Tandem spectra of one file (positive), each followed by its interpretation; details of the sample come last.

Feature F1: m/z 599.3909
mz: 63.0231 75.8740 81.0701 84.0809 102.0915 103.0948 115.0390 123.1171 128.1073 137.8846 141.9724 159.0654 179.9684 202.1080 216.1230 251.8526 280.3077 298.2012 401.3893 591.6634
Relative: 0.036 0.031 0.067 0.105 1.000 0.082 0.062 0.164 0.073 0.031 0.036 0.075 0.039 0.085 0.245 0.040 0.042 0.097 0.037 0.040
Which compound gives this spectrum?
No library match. Candidate ion formulas, none certain: C31H55N2O9+, score 0.50. Small ions: 159.0654 C7H11O4+, 128.1073 C7H14NO+, 123.1171 C9H15+, 115.0390 C5H7O3+, 102.0915 C5H12NO+, 84.0809 C5H10N+, 81.0701 C6H9+. RT = 2.5 min

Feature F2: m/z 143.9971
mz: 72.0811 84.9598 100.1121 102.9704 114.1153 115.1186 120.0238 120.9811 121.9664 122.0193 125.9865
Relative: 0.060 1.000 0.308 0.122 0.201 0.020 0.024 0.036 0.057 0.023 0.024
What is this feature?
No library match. Formula: undetermined. RT = 2.6 min

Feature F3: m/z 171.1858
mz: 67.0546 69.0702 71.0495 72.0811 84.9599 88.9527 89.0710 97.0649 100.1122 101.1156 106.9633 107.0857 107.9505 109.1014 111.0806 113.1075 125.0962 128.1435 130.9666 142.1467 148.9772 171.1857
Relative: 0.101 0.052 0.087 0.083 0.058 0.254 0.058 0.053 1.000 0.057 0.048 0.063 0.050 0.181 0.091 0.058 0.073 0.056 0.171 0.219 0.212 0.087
assignment: [C5H7+] [C5H9+] - [C4H10N+ (C6H13N lost)] - - - - [C6H14N+ (C4H9N lost)] - - - - - - [C6H13N2+ (C4H10 lost)] - [C8H18N+ (C2H5N lost)] - - - [C10H23N2+ (precursor)]
Best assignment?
C10H23N2+; most likely C10H22N2 as [M+H]+. No structure assigned. (p = 0.86). RT = 2.6 min

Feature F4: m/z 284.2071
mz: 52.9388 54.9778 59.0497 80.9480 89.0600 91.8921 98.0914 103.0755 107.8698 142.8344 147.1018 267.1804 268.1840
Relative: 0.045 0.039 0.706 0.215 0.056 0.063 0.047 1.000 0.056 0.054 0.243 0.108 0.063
assignment: - - [C3H7O+] - [C4H9O2+ (piece *COCCOC)] - - [C5H11O2+ (piece *CCOCCOC)] - - [C7H15O3+ (piece *CCOCCOCCOC)] [C12H27O6+ (NH3 lost)] -
What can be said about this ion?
[M+NH4]+ of C12H26O6, probably 2,5,8,11,14,17-Hexaoxaoctadecane, COCCOCCOCCOCCOCCOC. (p = 0.84). RT = 2.6 min.
Candidates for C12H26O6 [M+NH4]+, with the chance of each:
- 2,5,8,11,14,17-Hexaoxaoctadecane, COCCOCCOCCOCCOCCOC: 0.84
- none of these: 0.16

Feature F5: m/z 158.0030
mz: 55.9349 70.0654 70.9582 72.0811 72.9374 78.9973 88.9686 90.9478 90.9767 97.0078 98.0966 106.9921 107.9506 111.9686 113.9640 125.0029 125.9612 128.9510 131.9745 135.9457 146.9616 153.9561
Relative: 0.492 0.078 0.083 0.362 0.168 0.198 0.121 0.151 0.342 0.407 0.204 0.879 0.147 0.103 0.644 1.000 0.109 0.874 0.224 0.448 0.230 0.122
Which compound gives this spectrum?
Likely inorganic or metal-containing ion. A better scan would help confirm this. (p = 0.78). RT = 2.7 min

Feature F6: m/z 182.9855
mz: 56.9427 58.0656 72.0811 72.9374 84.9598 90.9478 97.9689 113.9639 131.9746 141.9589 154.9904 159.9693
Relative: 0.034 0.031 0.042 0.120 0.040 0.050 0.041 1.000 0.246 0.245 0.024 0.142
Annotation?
Likely inorganic or metal-containing ion. (p = 0.80). RT = 2.7 min

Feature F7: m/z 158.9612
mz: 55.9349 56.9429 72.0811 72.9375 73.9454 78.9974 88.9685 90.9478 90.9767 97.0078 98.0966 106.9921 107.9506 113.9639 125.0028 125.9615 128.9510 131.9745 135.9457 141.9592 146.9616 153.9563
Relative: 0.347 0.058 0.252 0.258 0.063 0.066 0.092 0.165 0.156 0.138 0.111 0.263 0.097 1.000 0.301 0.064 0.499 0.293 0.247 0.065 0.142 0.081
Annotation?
Likely inorganic or metal-containing ion. (p = 0.80). RT = 2.7 min

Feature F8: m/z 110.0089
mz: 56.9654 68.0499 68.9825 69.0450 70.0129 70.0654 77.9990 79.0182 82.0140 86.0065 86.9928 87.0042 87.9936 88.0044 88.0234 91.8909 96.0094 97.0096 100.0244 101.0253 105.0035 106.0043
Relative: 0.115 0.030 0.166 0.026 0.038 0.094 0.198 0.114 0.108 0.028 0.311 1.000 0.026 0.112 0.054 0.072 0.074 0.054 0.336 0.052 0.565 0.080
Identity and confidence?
Probably not a sample metabolite as such: magnesium adduct ion, MgC3H4NO2+. (p = 0.94). RT = 2.7 min

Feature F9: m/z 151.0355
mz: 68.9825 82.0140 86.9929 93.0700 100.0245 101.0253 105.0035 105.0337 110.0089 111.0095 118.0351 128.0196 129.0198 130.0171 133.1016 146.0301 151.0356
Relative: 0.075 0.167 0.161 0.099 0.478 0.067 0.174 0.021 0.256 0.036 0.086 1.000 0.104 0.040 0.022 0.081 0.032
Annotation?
Probably not a sample metabolite as such: magnesium adduct ion, MgC5H7N2O2+. (p = 0.79). RT = 2.7 min

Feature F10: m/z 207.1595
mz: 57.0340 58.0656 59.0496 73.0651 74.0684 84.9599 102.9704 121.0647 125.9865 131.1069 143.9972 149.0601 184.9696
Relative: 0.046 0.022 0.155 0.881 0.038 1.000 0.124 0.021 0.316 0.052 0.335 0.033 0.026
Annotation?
C10H23O4+; most likely C10H22O4 as [M+H]+. No structure assigned. Much of the strong signal is not assigned to this ion. RT = 2.7 min

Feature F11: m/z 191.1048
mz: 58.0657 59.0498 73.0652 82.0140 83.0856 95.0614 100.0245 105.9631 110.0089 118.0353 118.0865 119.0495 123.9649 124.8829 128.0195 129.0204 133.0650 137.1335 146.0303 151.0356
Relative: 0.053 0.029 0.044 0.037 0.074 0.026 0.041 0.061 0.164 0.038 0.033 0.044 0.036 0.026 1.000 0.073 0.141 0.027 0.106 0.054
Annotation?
Best ion formula, uncertain: C10H16NaO2+. This ion alone may not settle the call. Much of the strong signal is not assigned to this ion. RT = 2.7 min

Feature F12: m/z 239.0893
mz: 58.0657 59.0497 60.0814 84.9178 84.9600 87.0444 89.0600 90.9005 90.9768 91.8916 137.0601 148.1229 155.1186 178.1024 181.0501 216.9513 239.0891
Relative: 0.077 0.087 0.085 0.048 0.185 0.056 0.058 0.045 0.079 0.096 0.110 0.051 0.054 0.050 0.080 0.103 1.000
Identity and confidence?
The ion is C10H16NaO5+. This ion alone may not settle the call. RT = 2.7 min

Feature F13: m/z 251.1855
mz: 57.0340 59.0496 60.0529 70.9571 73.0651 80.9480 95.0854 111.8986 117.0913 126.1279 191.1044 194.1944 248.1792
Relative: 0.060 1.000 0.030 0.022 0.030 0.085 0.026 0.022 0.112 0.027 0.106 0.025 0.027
assignment: [C3H5O+] [C3H7O+] - - - - - - [C6H13O2+] - - - -
What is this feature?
Tentatively Tetrapropylene glycol, CC(O)COC(C)COC(C)COC(C)CO (C12H26O5, [M+H]+). Likely class: Organooxygen compounds. (p = 0.52). RT = 2.8 min.
Candidates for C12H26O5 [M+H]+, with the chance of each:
- Tetrapropylene glycol, CC(O)COC(C)COC(C)COC(C)CO: 0.52
- CC(O)COC(C)COCC(C)OCC(C)O: 0.05
- 1-[2-[2-(2-hydroxypropoxy)propoxy]propoxy]propan-2-ol, CC(O)COCC(C)OCC(C)OCC(C)O: 0.05
- CC(O)COCC(C)OC(C)COCC(C)O: 0.05
- none of these: 0.33

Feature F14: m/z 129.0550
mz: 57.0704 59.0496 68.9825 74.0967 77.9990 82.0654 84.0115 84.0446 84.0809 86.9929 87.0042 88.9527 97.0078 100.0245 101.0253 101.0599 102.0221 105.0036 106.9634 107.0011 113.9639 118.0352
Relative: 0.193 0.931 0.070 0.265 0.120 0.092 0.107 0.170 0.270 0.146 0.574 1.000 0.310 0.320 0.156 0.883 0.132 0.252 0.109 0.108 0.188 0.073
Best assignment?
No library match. Formula: undetermined. Precursor loses CO to 101.0599. Small ions: 101.0599 C5H9O2+, 84.0446 C4H6NO+, 59.0496 C3H7O+, 57.0704 C4H9+. RT = 2.8 min

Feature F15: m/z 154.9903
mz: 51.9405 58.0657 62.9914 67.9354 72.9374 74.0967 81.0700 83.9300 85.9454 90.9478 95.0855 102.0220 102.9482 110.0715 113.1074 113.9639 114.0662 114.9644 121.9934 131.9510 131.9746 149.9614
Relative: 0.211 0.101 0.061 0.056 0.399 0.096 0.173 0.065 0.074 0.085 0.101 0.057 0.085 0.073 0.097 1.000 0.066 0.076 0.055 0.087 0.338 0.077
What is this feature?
Likely inorganic or metal-containing ion. (p = 0.80). RT = 2.8 min

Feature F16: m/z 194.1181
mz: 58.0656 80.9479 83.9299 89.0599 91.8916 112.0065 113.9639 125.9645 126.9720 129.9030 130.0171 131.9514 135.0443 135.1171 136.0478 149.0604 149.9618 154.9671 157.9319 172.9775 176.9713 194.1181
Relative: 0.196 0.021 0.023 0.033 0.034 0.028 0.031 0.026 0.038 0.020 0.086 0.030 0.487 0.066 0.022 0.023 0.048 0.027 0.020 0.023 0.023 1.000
assignment: [C3H8N+] - - - - - - - - - - - [C8H7O2+ (C3H9N lost)] [C10H15+ (CHNO2 lost)] - [C9H9O2+ (C2H7N lost)] - - - - - [C11H16NO2+ (precursor)]
Best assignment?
Best ion formula, uncertain: C11H16NO2+. (p = 0.62). RT = 2.8 min.
Candidates, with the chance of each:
- (3-carboxyphenyl)methyl-trimethylazanium, C[N+](C)(C)Cc1cccc(C(=O)O)c1 as [M]+: 0.34
- (4-carboxyphenyl)methyl-trimethylazanium, C[N+](C)(C)Cc1ccc(C(=O)O)cc1 as [M]+: 0.12
- 1,3-Benzodioxolylbutanamine, CCC(N)Cc1ccc2c(c1)OCO2 as [M+H]+: 0.05
- none of these: 0.49

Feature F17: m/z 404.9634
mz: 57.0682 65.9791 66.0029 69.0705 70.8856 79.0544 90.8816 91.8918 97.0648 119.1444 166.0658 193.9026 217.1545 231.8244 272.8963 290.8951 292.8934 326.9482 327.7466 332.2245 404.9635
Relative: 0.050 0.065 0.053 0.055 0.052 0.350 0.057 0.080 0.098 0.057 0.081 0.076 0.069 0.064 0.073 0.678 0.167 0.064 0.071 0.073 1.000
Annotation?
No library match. Formula: undetermined. Small ions: 166.0658 C12H8N+, 97.0648 C6H9O+, 79.0544 C6H7+, 69.0705 C5H9+. RT = 2.8 min

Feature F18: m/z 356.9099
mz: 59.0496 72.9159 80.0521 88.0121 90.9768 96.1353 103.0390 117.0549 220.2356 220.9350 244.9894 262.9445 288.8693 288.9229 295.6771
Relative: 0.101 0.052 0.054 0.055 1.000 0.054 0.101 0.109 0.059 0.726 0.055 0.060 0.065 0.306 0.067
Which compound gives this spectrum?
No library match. Formula: undetermined. Small ions: 117.0549 C5H9O3+, 103.0390 C4H7O3+, 59.0496 C3H7O+. RT = 2.8 min

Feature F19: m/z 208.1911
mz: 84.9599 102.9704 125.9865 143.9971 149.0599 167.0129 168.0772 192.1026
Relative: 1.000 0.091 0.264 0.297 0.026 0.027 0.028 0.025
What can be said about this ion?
Best ion formula, uncertain: C10H26NO3+. The call may need more than this one scan. Much of the strong signal is not assigned to this ion. RT = 2.8 min

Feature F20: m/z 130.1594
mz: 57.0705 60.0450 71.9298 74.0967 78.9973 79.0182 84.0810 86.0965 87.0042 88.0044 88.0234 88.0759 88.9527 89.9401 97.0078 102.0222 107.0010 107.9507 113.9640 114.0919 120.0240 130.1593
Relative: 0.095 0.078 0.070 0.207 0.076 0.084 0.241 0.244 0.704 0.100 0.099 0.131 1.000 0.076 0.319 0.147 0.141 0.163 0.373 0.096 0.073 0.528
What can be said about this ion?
Best ion formula, uncertain: C8H20N+. A better scan would help confirm this. Much of the strong signal is not assigned to this ion. RT = 2.9 min

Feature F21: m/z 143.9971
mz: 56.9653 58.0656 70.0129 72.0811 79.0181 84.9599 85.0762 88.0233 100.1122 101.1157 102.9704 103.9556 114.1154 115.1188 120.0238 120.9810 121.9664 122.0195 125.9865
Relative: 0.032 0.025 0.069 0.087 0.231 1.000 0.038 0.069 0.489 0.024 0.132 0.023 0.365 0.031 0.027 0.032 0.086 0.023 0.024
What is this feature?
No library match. Formula: undetermined. Small ions: 79.0181 C5H3O+. RT = 2.9 min

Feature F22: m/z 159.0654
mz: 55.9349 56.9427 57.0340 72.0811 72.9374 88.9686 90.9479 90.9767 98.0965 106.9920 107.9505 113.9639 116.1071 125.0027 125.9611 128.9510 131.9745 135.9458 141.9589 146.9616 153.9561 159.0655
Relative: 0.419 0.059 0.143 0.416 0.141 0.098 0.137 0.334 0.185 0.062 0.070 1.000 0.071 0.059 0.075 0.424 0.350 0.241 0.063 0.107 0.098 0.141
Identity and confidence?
The ion is C7H11O4+. A better scan would help confirm this. Much of the strong signal is not assigned to this ion. RT = 2.9 min

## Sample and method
Sample origin: Homo sapiens
MS platform: Q Exactive
Sample: material: serum
Study: U19 T1000 Serum Untargeted Metabolomics
